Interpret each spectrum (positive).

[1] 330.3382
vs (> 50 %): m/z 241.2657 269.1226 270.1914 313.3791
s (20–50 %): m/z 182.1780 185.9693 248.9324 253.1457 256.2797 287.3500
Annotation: Composition C20H44NO2+; not identified further. Some main peaks are unassigned, so the spectrum may be mixed. RT 1534 s.

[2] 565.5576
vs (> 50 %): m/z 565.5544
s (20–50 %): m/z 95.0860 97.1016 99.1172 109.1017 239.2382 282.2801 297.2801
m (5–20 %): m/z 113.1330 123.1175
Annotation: Formula candidates: C37H73O3+ (score 0.75, explains 72%). If right, neutral C37H72O3, [M+H]+. If C37H73O3+: fragment formulas: 297.2801 C19H37O2+, 239.2382 C16H31O+, 123.1175 C9H15+, 113.1330 C8H17+, 109.1017 C8H13+, 99.1172 C7H15+, 97.1016 C7H13+, 95.0860 C7H11+. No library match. RT 1523 s.

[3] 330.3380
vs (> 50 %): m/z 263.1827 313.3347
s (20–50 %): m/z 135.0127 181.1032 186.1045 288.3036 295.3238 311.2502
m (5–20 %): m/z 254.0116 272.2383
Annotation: C20H44NO2+; most likely C20H43NO2 as [M+H]+. No structure assigned. Some main peaks are unassigned, so the spectrum may be mixed. RT 1524 s.

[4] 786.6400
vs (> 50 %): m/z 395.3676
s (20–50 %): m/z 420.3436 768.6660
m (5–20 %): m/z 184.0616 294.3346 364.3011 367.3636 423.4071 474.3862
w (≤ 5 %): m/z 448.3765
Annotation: Composition C45H89NO7P+; not identified further. A better scan would help confirm this. RT 1494 s.

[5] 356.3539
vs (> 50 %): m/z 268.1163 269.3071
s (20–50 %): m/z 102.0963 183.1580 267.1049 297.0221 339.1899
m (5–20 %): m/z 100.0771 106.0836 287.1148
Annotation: Composition C22H46NO2+; not identified further. Some main peaks are unassigned, so the spectrum may be mixed. RT 1517 s.

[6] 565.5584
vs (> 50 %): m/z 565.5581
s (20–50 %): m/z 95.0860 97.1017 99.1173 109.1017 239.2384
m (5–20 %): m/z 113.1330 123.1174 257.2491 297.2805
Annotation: Formula candidates: C37H73O3+ (score 0.86, explains 95%). If right, neutral C37H72O3, [M+H]+. If C37H73O3+: main product ions: 297.2805 C19H37O2+, 257.2491 C16H33O2+, 239.2384 C16H31O+, 123.1174 C9H15+, 113.1330 C8H17+, 109.1017 C8H13+, 99.1173 C7H15+, 97.1017 C7H13+, 95.0860 C7H11+. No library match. RT 1514 s.

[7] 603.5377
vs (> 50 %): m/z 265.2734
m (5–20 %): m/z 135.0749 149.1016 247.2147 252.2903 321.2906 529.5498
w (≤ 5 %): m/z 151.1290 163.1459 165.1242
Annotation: Ion formula probably C39H71O4+. A better scan would help confirm this. Some main peaks are unassigned, so the spectrum may be mixed. RT 1532 s.

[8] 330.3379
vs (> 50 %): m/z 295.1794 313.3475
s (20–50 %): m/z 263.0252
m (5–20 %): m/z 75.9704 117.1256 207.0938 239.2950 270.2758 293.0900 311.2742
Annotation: Ion formula probably C20H44NO2+. Some main peaks are unassigned, so the spectrum may be mixed. RT 1543 s.

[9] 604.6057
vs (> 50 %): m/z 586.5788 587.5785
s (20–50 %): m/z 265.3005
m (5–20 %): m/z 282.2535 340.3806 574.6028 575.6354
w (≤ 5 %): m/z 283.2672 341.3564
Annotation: Composition C40H78NO2+; not identified further. A better scan would help confirm this. Some main peaks are unassigned, so the spectrum may be mixed. RT 1480 s.

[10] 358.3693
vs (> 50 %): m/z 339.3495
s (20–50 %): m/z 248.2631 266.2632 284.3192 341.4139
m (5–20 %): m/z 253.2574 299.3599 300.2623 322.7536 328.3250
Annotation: Composition C22H48NO2+; not identified further. Some main peaks are unassigned, so the spectrum may be mixed. RT 1487 s.

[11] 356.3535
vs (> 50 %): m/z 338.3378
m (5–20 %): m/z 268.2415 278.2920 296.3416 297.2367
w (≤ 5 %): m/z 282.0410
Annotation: Ion formula probably C22H46NO2+. RT 1542 s.

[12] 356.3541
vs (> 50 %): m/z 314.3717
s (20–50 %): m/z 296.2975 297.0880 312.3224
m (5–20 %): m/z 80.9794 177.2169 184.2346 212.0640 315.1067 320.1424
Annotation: Composition C22H46NO2+; not identified further. Some main peaks are unassigned, so the spectrum may be mixed. RT 1506 s.

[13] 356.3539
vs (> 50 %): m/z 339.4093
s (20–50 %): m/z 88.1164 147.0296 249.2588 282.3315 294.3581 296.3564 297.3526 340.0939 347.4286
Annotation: Composition C22H46NO2+; not identified further. Some main peaks are unassigned, so the spectrum may be mixed. RT 1497 s.

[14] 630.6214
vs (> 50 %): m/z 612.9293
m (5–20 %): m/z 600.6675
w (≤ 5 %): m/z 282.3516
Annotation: Composition C42H80NO2+; not identified further. A better scan would help confirm this. Some main peaks are unassigned, so the spectrum may be mixed. RT 1475 s.

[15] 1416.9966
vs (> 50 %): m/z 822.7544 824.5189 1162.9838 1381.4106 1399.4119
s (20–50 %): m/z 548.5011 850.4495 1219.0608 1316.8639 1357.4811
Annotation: Ion formula probably C77H144NO17P2+. A better scan would help confirm this. Some main peaks are unassigned, so the spectrum may be mixed. RT 1481 s.

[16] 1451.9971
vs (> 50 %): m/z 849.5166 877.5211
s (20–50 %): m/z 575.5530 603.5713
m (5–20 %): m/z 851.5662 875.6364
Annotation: Ion formula probably C79H146NaO17P2+. A better scan would help confirm this. Some main peaks are unassigned, so the spectrum may be mixed. RT 1538 s.

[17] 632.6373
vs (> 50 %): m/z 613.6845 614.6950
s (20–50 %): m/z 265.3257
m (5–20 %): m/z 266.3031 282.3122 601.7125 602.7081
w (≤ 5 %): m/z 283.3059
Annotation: Ion formula probably C42H82NO2+. A better scan would help confirm this. Some main peaks are unassigned, so the spectrum may be mixed. RT 1476 s.

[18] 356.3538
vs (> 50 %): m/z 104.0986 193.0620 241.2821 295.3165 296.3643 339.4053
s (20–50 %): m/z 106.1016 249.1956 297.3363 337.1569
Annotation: Composition C22H46NO2+; not identified further. Some main peaks are unassigned, so the spectrum may be mixed. RT 1534 s.

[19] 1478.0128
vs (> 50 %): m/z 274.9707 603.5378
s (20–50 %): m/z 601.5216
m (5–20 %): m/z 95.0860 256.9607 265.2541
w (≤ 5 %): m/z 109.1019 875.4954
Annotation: A weak lead: CL 72:5, C81H148O17P2, [M+Na]+. (p = 0.57). RT 1535 s.
Peak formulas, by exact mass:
95.0860 = C7H11+
109.1019 = C8H13+
256.9607 = C3H8NaO8P2+
265.2541 = C18H33O+
274.9707 = C3H10NaO9P2+

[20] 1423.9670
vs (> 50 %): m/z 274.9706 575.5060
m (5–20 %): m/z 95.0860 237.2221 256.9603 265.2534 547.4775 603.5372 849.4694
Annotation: A weak lead: CL 68:4, C77H142O17P2, [M+Na]+. (p = 0.53). RT 1502 s.
Peak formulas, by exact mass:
95.0860 = C7H11+
237.2221 = C16H29O+
256.9603 = C3H8NaO8P2+
265.2534 = C18H33O+
274.9706 = C3H10NaO9P2+

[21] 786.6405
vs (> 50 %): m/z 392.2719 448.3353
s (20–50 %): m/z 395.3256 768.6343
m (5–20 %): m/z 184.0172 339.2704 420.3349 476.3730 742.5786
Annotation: Ion formula probably C45H89NO7P+. A better scan would help confirm this. RT 1503 s.

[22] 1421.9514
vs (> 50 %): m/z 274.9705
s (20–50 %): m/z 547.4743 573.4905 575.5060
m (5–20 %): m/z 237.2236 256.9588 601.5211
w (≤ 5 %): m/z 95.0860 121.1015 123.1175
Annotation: Ion formula probably C77H140NaO17P2+. Another ion of the same compound would help confirm this. Some main peaks are unassigned, so the spectrum may be mixed. RT 1484 s.

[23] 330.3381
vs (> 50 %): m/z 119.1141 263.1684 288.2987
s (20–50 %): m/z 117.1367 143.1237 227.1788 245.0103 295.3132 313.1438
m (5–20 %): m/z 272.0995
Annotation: Ion formula probably C20H44NO2+. Some main peaks are unassigned, so the spectrum may be mixed. RT 1490 s.

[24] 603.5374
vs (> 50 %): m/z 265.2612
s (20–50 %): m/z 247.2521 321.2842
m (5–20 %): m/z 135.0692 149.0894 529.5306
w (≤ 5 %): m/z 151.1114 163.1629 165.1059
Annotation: Ion formula probably C39H71O4+. Some main peaks are unassigned, so the spectrum may be mixed. RT 1540 s.

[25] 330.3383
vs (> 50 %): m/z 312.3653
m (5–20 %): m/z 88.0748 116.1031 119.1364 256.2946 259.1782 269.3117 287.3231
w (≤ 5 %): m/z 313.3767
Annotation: Ion formula probably C20H44NO2+. Some main peaks are unassigned, so the spectrum may be mixed. RT 1471 s.

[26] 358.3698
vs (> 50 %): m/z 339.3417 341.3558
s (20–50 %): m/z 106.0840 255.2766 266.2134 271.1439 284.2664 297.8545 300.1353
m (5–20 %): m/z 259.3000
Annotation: Ion formula probably C22H48NO2+. A better scan would help confirm this. RT 1519 s.

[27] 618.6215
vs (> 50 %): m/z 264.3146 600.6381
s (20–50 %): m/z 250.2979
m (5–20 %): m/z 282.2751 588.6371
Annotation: Composition C41H80NO2+; not identified further. A better scan would help confirm this. Some main peaks are unassigned, so the spectrum may be mixed. RT 1507 s.

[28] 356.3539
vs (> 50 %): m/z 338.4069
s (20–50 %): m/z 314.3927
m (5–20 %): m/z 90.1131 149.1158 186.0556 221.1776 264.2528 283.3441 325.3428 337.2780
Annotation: Composition C22H46NO2+; not identified further. Some main peaks are unassigned, so the spectrum may be mixed. RT 1479 s.

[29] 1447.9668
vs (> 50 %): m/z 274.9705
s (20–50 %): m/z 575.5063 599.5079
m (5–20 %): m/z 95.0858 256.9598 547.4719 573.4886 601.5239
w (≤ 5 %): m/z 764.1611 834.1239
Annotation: A weak lead: CL 70:6, C79H142O17P2, [M+Na]+. Another ion of the same compound would help confirm this. (p = 0.58). RT 1490 s.
Peak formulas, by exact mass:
95.0858 = C7H11+
256.9598 = C3H8NaO8P2+
274.9705 = C3H10NaO9P2+

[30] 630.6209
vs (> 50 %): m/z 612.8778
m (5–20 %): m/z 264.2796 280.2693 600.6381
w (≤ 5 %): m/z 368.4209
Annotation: Likely inorganic or metal-containing ion. (p = 0.80). RT 1485 s.

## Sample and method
Organism or sample type: Homo sapiens
MS platform: LTQ Orbitrap Velos
Time: 48 h
Treatment: viral protein NSP7 plasmid
Strain: HEK293T
Material: cells
Data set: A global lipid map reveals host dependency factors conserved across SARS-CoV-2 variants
